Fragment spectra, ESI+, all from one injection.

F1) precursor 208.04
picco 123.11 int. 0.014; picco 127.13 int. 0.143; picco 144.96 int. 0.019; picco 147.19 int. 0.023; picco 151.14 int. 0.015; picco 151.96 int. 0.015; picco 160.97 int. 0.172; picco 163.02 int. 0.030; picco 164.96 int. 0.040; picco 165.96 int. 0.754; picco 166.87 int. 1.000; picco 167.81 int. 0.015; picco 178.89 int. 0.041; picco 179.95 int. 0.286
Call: Likely inorganic or metal-containing ion. Confidence 0.80. It comes off at 1316 s.

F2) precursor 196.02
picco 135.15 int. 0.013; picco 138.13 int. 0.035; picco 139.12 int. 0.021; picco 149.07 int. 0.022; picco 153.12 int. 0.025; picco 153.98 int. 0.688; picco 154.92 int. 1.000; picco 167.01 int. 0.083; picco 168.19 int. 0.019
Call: Likely inorganic or metal-containing ion. This scan alone may not settle the call. Confidence 0.78. It comes off at 1317 s.

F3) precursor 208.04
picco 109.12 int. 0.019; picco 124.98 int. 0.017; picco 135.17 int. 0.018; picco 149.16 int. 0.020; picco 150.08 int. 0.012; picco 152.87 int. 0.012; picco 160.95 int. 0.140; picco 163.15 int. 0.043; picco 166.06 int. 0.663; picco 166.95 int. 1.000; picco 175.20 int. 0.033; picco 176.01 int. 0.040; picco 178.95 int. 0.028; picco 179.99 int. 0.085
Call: Likely inorganic or metal-containing ion. This scan alone may not settle the call. Confidence 0.78. It comes off at 1318 s.

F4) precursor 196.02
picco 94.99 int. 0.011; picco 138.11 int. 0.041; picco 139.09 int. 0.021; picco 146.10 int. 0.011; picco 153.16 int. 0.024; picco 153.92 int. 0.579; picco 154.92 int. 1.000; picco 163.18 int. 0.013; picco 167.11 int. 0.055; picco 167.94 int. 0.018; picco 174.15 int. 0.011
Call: Likely inorganic or metal-containing ion. This scan alone may not settle the call. Confidence 0.78. It comes off at 1318 s.

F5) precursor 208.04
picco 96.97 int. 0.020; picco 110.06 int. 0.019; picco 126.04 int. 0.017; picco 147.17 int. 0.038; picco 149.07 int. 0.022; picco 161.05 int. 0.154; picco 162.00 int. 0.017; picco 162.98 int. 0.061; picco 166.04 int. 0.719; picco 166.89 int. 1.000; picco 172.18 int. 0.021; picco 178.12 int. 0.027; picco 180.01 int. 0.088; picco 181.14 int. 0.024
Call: Likely inorganic or metal-containing ion. This scan alone may not settle the call. Confidence 0.78. It comes off at 1319 s.

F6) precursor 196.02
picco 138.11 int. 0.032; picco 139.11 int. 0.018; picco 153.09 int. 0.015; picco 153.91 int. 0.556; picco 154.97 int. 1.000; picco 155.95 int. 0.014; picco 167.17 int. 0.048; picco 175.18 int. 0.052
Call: Likely inorganic or metal-containing ion. This scan alone may not settle the call. Confidence 0.78. It comes off at 1319 s.

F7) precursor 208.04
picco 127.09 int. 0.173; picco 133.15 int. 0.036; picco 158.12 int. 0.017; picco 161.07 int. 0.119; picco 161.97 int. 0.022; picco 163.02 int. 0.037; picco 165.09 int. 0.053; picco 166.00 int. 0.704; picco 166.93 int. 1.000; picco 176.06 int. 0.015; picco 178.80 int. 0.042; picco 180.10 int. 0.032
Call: Likely inorganic or metal-containing ion. This scan alone may not settle the call. Confidence 0.69. It comes off at 1320 s.

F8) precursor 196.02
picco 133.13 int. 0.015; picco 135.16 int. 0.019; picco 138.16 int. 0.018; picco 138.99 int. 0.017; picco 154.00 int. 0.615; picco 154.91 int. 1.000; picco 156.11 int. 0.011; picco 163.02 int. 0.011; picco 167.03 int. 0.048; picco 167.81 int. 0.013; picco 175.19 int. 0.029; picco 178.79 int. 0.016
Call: Likely inorganic or metal-containing ion. This scan alone may not settle the call. Confidence 0.78. It comes off at 1320 s.

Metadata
Source: Thalassiosira pseudonana
Mass spectrometer: Thermo Scientific LTQ FT Ultra
Preparation in this study: Extracts reconstituted in 90:10 water:acetonitrile; reverse-phase Synergi Fusion-RP column; LTQ FT Ultra, ESI positive, m/z 100-1000.
This injection: method: reverse phase LC, LTQ FT Ultra, ESI positive; extract: 90:10 water:acetonitrile
Study: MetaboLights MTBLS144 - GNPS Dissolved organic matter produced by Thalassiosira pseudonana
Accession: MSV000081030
